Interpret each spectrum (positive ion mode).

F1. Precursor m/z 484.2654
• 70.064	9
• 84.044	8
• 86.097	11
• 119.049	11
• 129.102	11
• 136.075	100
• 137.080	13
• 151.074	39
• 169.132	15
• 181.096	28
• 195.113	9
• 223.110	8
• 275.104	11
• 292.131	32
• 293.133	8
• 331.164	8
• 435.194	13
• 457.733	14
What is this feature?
By mass alone: 86.097 C5H12N+, 84.044 C4H6NO+. Retention time: 272 s.

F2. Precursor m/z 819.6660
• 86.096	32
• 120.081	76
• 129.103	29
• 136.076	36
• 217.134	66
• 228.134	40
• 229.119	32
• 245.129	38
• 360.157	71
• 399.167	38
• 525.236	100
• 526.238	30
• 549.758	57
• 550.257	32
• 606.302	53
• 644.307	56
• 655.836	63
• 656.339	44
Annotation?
By mass alone: 136.076 C8H10NO+, 86.096 C5H12N+. Retention time: 259 s.

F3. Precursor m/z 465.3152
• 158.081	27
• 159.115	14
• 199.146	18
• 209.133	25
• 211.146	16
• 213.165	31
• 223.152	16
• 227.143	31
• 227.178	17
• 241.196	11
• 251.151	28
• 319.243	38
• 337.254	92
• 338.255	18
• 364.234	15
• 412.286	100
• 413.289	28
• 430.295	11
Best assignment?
By mass alone: 158.081 C7H12NO3+. Retention time: 287 s.

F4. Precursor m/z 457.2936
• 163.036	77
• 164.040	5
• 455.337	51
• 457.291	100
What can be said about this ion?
Ion formula probably C26H42NaO5+. Confidence 0.64. Retention time: 496 s.
Peak assignments: 163.036 C7H8NaO3+ | 457.291 C26H42NaO5+ (precursor)

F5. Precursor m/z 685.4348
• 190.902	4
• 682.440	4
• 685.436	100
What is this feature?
Ion formula probably C42H63NaO4P+. This ion alone may not settle the call. Retention time: 685 s.

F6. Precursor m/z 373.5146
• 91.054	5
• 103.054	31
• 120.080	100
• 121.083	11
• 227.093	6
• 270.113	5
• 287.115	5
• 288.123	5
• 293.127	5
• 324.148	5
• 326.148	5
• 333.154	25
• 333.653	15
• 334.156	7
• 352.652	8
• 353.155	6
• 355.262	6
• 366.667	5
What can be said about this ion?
By mass alone: 103.054 C8H7+. Retention time: 301 s.

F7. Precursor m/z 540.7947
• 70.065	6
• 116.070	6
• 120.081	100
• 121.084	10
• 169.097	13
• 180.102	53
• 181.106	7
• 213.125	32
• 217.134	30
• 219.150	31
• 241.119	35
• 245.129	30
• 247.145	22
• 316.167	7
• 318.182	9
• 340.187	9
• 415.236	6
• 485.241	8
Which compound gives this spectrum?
By mass alone: 169.097 C8H13N2O2+, 116.070 C5H10NO2+, 70.065 C4H8N+. Retention time: 301 s.

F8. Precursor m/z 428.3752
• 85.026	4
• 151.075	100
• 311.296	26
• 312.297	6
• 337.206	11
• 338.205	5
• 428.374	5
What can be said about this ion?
Ion formula probably C25H50NO4+. The call may need more than this one scan. Confidence 0.60. Retention time: 466 s.
Ranked candidates for C25H50NO4 [M]+: 0.31 CCCCCCCCC=CCCCCCCCC(=O)OCC[N+](C)(CCO)CCO | 0.69 none of these
Peak assignments: 151.075 C9H11O2+ | 428.374 C25H50NO4+ (precursor)

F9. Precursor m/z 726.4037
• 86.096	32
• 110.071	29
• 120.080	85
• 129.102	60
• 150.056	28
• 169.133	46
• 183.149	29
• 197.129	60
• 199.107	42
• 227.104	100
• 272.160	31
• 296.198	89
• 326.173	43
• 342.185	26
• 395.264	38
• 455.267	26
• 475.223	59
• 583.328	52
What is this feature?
By mass alone: 86.096 C5H12N+. Retention time: 270 s.

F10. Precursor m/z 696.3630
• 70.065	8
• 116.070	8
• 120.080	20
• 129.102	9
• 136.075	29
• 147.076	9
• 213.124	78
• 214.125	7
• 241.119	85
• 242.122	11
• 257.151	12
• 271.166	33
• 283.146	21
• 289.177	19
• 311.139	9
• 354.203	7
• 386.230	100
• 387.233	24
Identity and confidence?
By mass alone: 147.076 C5H11N2O3+, 116.070 C5H10NO2+, 70.065 C4H8N+. Retention time: 258 s.

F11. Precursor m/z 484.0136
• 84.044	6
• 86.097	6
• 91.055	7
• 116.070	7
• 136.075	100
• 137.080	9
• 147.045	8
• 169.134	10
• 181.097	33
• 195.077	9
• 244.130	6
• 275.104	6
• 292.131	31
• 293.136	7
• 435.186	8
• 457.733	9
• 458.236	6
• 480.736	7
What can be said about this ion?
By mass alone: 169.134 C9H17N2O+, 136.075 C8H10NO+, 116.070 C5H10NO2+, 91.055 C7H7+, 86.097 C5H12N+, 84.044 C4H6NO+. Retention time: 270 s.

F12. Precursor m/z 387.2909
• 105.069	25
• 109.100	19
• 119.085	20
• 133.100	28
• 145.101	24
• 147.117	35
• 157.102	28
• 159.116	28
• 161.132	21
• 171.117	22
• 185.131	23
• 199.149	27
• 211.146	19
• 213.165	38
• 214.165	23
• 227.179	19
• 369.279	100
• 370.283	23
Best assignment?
[M+H-2H2O]+ of C25H42O5; probably COC(=O)CCC(C)C1CCC2C3C(O)C(O)C4CC(O)CCC4(C)C3CCC12C or a near isomer. Class: Steroids and steroid derivatives. Confidence 0.80. Retention time: 402 s.
Ranked candidates: 0.22 COC(=O)CCC(C)C1CCC2C3C(O)C(O)C4CC(O)CCC4(C)C3CCC12C as [M+H-2H2O]+ | 0.08 COC(=O)CCC(C)C1CCC2C3C(O)CC4(O)CC(O)CCC4(C)C3CCC12C as [M+H-2H2O]+ | 0.04 COC(=O)CCC(C)C1CCC2C3CC(=O)C4CC(O)CCC4(C)C3CCC12C as [M+H-H2O]+ | 0.66 none of these
Peak assignments: 105.069 C8H9+ | 109.100 C8H13+ | 119.085 C9H11+ | 145.101 C11H13+ | 147.117 C11H15+ | 157.102 C12H13+ | 159.116 C12H15+ | 161.132 C12H17+ | 171.117 C13H15+ | 185.131 C14H17+ | 227.179 C17H23+ | 369.279 C25H37O2+ loss of H2O

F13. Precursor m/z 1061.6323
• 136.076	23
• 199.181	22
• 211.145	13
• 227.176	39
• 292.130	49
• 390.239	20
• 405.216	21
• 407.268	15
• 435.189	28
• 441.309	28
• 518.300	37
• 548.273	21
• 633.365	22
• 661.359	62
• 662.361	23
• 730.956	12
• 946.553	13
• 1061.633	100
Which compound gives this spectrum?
By mass alone: 136.076 C8H10NO+. Retention time: 284 s.

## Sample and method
Source: Mus musculus
Acquired on: impact
Method: C18 RP-UHPLC, Bruker Maxis Impact, positive mode LC-MS/MS
